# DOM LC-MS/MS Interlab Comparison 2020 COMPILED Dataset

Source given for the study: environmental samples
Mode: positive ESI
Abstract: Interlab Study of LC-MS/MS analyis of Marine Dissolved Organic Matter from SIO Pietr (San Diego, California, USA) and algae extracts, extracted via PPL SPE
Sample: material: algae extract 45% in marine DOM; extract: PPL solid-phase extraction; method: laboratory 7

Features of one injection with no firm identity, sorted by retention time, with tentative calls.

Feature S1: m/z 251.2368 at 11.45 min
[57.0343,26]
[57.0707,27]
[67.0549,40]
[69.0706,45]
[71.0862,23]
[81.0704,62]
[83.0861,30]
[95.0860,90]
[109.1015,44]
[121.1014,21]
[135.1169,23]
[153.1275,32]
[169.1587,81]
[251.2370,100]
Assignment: Likely formula C17H30O ([M+H]+, ion C17H31O+). Likely class: Organooxygen compounds. Confidence 0.85.
Assigned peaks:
  57.0343 C3H5O+
  57.0707 C4H9+
  67.0549 C5H7+
  69.0706 C5H9+
  71.0862 C5H11+
  81.0704 C6H9+
  83.0861 C6H11+
  95.0860 C7H11+
  109.1015 C8H13+
  121.1014 C9H13+
  135.1169 C10H15+
  153.1275 C10H17O+ (C7H14 lost)
  169.1587 C11H21O+ (C6H10 lost)
  251.2370 precursor
Candidates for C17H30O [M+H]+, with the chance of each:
  0.11 CCCCCCCCC(=O)C=CC1CCCCC1 (in silico)
  0.89 other

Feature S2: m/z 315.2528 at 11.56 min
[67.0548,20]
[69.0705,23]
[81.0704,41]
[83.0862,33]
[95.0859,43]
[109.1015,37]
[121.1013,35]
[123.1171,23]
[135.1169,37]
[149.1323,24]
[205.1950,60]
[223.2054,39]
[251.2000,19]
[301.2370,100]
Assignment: Likely formula C18H34O4 ([M+H]+, ion C18H35O4+). Confidence 0.99.
Assigned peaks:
  67.0548 C5H7+
  69.0705 C5H9+
  81.0704 C6H9+
  83.0862 C6H11+
  95.0859 C7H11+
  109.1015 C8H13+
  121.1013 C9H13+
  123.1171 C9H15+
  135.1169 C10H15+
  149.1323 C11H17+
  205.1950 C15H25+
  223.2054 C15H27O+ (C3H8O3 lost)

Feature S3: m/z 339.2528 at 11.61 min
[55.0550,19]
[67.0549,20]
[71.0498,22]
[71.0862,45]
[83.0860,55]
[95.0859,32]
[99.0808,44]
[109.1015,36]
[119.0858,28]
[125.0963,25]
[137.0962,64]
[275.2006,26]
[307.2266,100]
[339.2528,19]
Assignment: Ion formula C20H35O4+; adduct and structure open. Confidence 1.00.
Assigned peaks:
  55.0550 C4H7+
  67.0549 C5H7+
  71.0498 C4H7O+
  71.0862 C5H11+
  83.0860 C6H11+
  95.0859 C7H11+
  99.0808 C6H11O+
  109.1015 C8H13+
  119.0858 C9H11+
  125.0963 C8H13O+
  137.0962 C9H13O+
  275.2006 C18H27O2+ (C2H8O2 lost)
  339.2528 precursor

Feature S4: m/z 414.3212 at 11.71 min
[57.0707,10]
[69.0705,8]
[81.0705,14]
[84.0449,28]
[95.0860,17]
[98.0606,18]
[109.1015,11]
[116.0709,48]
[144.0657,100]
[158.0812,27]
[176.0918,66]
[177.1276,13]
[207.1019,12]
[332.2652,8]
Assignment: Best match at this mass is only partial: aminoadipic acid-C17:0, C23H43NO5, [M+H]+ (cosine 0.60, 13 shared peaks). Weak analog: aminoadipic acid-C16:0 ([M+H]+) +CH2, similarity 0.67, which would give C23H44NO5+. Tentative formulas, best first: C23H44NO5+ 0.87. The first would be C23H43NO5 as [M+H]+. Assuming C23H44NO5+: assigned ions: 207.1019 C12H15O3+, 177.1276 C12H17O+, 176.0918 C7H14NO4+, 158.0812 C7H12NO3+, 144.0657 C6H10NO3+, 116.0709 C5H10NO2+, 109.1015 C8H13+, 98.0606 C5H8NO+, 95.0860 C7H11+, 84.0449 C4H6NO+, 81.0705 C6H9+, 69.0705 C5H9+, 57.0707 C4H9+.

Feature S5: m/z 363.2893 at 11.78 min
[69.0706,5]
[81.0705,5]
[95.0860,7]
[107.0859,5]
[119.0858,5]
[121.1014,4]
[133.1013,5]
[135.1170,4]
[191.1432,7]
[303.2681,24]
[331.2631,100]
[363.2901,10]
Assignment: Likely formula C23H38O3 ([M+H]+, ion C23H39O3+).

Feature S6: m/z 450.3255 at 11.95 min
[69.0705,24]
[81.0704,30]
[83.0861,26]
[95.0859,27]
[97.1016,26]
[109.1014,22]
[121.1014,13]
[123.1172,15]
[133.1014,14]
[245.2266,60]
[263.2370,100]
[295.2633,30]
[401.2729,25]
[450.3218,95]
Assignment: By mass alone: 133.1014 C10H13+, 123.1172 C9H15+, 121.1014 C9H13+, 109.1014 C8H13+, 97.1016 C7H13+, 95.0859 C7H11+, 83.0861 C6H11+, 81.0704 C6H9+, 69.0705 C5H9+.

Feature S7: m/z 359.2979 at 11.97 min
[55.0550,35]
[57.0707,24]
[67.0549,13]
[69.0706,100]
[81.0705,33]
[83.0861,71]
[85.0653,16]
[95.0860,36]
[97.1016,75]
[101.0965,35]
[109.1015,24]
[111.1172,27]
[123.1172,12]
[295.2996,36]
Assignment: By mass alone: 123.1172 C9H15+, 111.1172 C8H15+, 109.1015 C8H13+, 101.0965 C6H13O+, 97.1016 C7H13+, 95.0860 C7H11+, 85.0653 C5H9O+, 83.0861 C6H11+, 81.0705 C6H9+.

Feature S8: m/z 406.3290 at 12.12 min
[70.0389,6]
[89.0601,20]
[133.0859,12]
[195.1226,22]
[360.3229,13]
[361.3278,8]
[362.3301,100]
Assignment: Ion formula C23H45NNaO3+; adduct and structure open. Another ion of the same compound would help confirm this. Much of the strong signal is not assigned to this ion.

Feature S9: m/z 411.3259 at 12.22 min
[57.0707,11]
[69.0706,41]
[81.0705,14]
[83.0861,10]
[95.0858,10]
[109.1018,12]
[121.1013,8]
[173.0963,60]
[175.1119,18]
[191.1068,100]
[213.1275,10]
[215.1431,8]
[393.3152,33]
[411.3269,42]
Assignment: Tentatively CC(C)C(C)C=CC(C)C1CCC2C3=C(CCC21C)C1(C)CCC(O)CC1=CC3=O or a related isomer (C28H42O2, [M+H]+). Likely class: Steroids and steroid derivatives. Confidence 0.52.
Assigned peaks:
  57.0707 C4H9+
  69.0706 C5H9+
  81.0705 C6H9+
  83.0861 C6H11+
  95.0858 C7H11+
  109.1018 C8H13+
  121.1013 C9H13+
  173.0963 C12H13O+
  175.1119 C12H15O+
  191.1068 C12H15O2+
  213.1275 C15H17O+
  215.1431 C15H19O+
  393.3152 C28H41O+ (H2O lost)
  411.3269 precursor
Candidates, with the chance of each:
  0.26 CC(C)C(C)C=CC(C)C1CCC2C3=C(CCC21C)C1(C)CCC(O)CC1=CC3=O as [M+H]+
  0.04 Ergosterol peroxide, CC(C)C(C)C=CC(C)C1CCC2C1(C)CCC1C23C=CC2(CC(O)CCC12C)OO3 as [M+H-H2O]+
  0.70 other

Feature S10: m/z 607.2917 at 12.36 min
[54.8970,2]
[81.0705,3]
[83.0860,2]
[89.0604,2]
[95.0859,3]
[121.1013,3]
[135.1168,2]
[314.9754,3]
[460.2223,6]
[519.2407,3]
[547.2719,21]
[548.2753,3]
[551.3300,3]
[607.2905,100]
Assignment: Ion formula probably C36H39N4O5+. Confidence 0.67.
Assigned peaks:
  81.0705 C6H9+
  83.0860 C6H11+
  95.0859 C7H11+
  121.1013 C9H13+
  135.1168 C10H15+
  519.2407 C32H31N4O3+ (C4H8O2 lost)
  547.2719 C34H35N4O3+ (C2H4O2 lost)
  607.2905 precursor

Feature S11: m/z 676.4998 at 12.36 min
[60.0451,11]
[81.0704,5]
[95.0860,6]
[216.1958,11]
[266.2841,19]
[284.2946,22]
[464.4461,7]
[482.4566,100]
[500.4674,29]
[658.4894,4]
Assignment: Likely formula C36H69NO10 ([M+H]+, ion C36H70NO10+).

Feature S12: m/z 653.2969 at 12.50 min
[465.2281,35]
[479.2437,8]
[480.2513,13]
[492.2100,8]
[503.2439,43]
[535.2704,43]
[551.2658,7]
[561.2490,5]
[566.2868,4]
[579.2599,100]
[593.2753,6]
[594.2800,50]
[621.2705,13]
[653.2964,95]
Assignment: Likely formula C37H40N4O7 ([M+H]+, ion C37H41N4O7+).

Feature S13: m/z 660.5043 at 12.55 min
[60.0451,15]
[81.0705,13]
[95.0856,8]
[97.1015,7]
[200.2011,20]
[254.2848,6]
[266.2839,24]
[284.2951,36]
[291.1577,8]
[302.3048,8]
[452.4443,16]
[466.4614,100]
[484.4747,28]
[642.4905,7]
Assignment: Likely formula C36H69NO9 ([M+H]+, ion C36H70NO9+).

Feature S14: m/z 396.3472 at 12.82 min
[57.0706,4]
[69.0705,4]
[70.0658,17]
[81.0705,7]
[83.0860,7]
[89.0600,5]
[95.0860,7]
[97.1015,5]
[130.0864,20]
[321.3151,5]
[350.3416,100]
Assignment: Ion formula C24H46NO3+; adduct and structure open.

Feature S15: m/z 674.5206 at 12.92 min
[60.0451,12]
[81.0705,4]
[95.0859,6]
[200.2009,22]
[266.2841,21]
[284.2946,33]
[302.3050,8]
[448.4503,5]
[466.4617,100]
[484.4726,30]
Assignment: Likely formula C37H71NO9 ([M+H]+, ion C37H72NO9+). Confidence 0.96.
Assigned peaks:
  60.0451 C2H6NO+
  81.0705 C6H9+
  95.0859 C7H11+
  200.2009 C12H26NO+
  266.2841 C18H36N+
  284.2946 C18H38NO+
  484.4726 C30H62NO3+
